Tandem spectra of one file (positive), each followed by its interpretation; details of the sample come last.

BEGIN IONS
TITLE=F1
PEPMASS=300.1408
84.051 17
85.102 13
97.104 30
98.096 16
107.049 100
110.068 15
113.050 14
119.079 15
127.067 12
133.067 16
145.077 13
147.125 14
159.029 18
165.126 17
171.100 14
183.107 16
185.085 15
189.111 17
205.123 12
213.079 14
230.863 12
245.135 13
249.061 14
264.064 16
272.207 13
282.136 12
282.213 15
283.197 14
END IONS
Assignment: Neutral losses: C5H7NO3 to 171.100. By mass alone: 147.125 C5H15N4O+, 98.096 C6H12N+, 85.102 C6H13+. Observed at 5.0 min.

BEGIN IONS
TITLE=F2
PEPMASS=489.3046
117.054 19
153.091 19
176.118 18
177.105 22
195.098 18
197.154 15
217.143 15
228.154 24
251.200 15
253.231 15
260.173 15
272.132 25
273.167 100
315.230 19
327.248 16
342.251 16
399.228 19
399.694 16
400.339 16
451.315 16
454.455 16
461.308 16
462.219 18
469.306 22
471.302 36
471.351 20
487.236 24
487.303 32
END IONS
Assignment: Neutral losses: CO to 461.308. By mass alone: 117.054 C5H9O3+. Observed at 6.1 min.

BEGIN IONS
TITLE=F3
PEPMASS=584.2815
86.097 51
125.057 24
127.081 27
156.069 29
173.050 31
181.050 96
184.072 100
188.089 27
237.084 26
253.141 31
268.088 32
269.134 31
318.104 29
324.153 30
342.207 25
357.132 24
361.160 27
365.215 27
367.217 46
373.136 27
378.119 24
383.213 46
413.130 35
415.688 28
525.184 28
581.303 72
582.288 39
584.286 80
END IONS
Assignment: By mass alone: 86.097 C5H12N+. Observed at 3.5 min.

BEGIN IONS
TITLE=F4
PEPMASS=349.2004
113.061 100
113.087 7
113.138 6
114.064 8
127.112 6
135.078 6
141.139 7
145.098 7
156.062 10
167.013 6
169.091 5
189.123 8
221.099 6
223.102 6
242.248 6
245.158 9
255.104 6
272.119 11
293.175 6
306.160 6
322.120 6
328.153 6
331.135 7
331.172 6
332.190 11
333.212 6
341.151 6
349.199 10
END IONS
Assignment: By mass alone: 141.139 C8H17N2+, 113.061 C6H9O2+. Observed at 4.6 min.

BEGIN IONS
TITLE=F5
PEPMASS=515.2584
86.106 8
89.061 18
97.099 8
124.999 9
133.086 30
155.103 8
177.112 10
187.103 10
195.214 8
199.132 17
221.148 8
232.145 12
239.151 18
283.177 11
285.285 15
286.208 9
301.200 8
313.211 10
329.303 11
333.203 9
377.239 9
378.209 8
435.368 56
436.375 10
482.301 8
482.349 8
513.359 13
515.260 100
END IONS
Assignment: By mass alone: 97.099 C7H13+, 89.061 C4H9O2+. Observed at 7.1 min.

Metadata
Source: Homo sapiens
MS platform: maXis
Run details: method: reverse phase C18, positive ESI, Maxis Impact II; material: skin swab, lower back; clinical group: healthy; time: Week 9
Study: Lululemon clothes study
Keywords: clothes, beauty
